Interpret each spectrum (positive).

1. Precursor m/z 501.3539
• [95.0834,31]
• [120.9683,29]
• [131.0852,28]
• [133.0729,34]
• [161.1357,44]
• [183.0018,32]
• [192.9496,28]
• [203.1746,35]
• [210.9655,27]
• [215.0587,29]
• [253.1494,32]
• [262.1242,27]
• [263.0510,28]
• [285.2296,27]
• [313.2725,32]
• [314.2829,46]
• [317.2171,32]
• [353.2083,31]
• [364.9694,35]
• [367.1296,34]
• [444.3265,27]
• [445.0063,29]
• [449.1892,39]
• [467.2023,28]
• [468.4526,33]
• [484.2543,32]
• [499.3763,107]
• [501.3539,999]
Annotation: Low-mass fragments fit 131.0852 C10H11+. Observed at 7.3 min.

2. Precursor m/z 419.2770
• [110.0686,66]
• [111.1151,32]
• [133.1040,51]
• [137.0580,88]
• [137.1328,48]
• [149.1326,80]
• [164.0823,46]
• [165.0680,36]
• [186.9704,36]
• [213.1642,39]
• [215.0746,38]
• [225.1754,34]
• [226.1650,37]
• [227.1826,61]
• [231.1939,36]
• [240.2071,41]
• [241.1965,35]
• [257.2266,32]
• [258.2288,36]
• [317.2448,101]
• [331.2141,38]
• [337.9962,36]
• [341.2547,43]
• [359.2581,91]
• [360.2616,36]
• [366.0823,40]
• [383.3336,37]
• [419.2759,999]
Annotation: Ion formula probably C25H39O5+. Observed at 7.4 min.

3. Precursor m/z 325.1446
• [103.0554,59]
• [105.0340,79] "C7H5O+"
• [129.0694,142] "C10H9+"
• [130.0711,79]
• [133.0992,129]
• [145.0321,57]
• [152.0612,114]
• [153.0700,100] "C12H9+"
• [165.0710,109]
• [166.0799,70]
• [167.0856,999] "C13H11+"
• [168.0892,122]
• [177.0706,165] "C14H9+"
• [178.0772,470]
• [179.0854,430] "C14H11+"
• [180.0919,167]
• [181.0653,101] "C13H9O+"
• [194.0732,98]
• [195.0812,715] "C14H11O+"
• [196.0846,146]
• [205.0664,541]
• [206.0738,86]
• [223.0749,644] "C15H11O2+"
• [233.0594,230]
• [234.0622,92]
• [251.1075,181] "C17H15O2+ (loss of C3H6O2)"
• [252.8965,65]
• [290.2060,68]
Annotation: C20H21O4+; most likely C20H20O4 as [M+H]+. No structure assigned. Observed at 7.4 min.
Candidates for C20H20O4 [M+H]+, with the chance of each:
- diethyl (E)-2,3-diphenylbut-2-enedioate, CCOC(=O)C(=C(C(=O)OCC)c1ccccc1)c1ccccc1: 0.34
- something else: 0.66

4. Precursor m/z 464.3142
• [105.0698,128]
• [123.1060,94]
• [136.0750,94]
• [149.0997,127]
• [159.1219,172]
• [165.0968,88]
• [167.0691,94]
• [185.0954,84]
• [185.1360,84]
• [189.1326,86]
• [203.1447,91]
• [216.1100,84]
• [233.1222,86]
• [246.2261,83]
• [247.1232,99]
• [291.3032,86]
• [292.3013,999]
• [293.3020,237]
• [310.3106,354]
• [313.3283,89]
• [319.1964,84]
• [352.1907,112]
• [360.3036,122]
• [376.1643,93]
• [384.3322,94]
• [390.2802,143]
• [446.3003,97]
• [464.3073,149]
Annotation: Ion formula probably C23H47NO6P+. Observed at 7.5 min.

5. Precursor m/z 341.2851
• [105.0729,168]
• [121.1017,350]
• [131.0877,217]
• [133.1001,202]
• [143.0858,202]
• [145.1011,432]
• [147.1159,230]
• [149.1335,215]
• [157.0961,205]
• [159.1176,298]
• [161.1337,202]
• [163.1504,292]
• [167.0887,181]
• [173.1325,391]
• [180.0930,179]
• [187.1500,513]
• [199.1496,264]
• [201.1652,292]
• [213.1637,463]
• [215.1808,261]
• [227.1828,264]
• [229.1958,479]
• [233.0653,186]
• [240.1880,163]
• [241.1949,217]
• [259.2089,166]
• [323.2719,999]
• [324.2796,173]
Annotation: Low-mass fragments fit 173.1325 C13H17+, 145.1011 C11H13+, 143.0858 C11H11+, 121.1017 C9H13+. Observed at 7.5 min.

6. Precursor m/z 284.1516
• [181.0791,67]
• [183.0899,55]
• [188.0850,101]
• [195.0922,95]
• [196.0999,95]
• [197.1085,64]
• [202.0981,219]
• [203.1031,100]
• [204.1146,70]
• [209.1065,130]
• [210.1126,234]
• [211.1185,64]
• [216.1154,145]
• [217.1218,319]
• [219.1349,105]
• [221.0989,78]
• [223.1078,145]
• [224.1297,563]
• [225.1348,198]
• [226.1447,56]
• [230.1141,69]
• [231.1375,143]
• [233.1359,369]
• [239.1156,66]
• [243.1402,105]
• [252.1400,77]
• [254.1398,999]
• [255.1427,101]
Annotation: Mass differences fit CH2O to 254.1398, C2H4O2 to 224.1297. Observed at 7.6 min.

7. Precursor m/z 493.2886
• [98.9830,321]
• [104.1040,145]
• [109.0990,123]
• [136.9984,134]
• [147.1198,121]
• [155.0085,884]
• [163.1445,123]
• [165.0925,290]
• [165.1692,194]
• [176.9913,999] "C3H7NaO5P+"
• [195.0012,568] "C3H9NaO6P+"
• [196.1103,123]
• [211.1366,136]
• [216.9599,132]
• [219.1817,136]
• [251.0271,990] "C6H13NaO7P+"
• [252.2654,143]
• [320.6953,121]
• [325.2052,163]
• [337.2720,167]
• [339.2866,858]
• [340.2908,136]
• [345.0998,132]
• [354.2996,136]
• [384.2462,130]
• [399.2265,145]
• [400.2256,163]
• [491.2746,744]
Annotation: Ion formula probably C22H47NaO8P+. This ion alone may not settle the call. Observed at 7.6 min.

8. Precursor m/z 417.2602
• [119.0858,78] "C9H11+"
• [133.1013,60] "C10H13+"
• [146.1078,63]
• [147.1145,126]
• [149.1314,118] "C11H17+"
• [161.1301,84]
• [177.1670,61]
• [189.1614,72]
• [201.1599,61]
• [203.1783,86] "C15H23+"
• [229.1613,81]
• [239.1273,108] "C13H19O4+"
• [239.1787,62]
• [244.2144,68]
• [255.2118,71] "C19H27+"
• [257.1358,96]
• [275.1533,207]
• [283.1972,73]
• [293.1688,61] "C15H26NaO4+"
• [315.2284,64]
• [339.2635,80] "C22H36NaO+ (loss of CH2O4)"
• [351.1821,70]
• [357.2368,113] "C21H34NaO3+ (loss of C2H4O2)"
• [357.2808,79]
• [358.2881,81]
• [375.2832,64]
• [376.2969,79]
• [417.2585,999] "precursor"
Annotation: Ion formula probably C23H38NaO5+. The call may need more than this one scan. Observed at 7.8 min.

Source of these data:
Species: Homo sapiens
MS platform: maXis
Method: organic extract, maXis
Material: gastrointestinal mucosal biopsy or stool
Project: Human dataset
